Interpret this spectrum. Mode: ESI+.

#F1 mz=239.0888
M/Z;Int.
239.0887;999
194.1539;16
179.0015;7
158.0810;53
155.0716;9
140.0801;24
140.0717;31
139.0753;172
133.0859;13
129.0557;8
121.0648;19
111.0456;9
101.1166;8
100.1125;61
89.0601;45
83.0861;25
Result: [M+Na]+ of C10H16O5; best candidate, uncertain: Lactone G (AA-DEG), O=C1CCCCC(=O)OCCOCCO1. This ion alone may not settle the call. Retention 3.9 min.
Peak assignments: 83.0861 = C6H11+; 89.0601 = C4H9O2+; 111.0456 = C6H7O2+; 121.0648 = C8H9O+; 129.0557 = C6H9O3+; 239.0887 = C10H16NaO5+ precursor

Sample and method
Sample origin: Homo sapiens
MS platform: Q Exactive
Preparation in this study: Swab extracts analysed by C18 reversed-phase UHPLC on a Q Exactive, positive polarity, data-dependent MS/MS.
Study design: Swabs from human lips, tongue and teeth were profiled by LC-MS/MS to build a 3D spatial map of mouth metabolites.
Method: C18 RP-UHPLC, Q Exactive, positive mode
Material: mouth swab
Title: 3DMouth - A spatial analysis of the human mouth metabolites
Keywords: Human, Swab, Mouth, Teeth
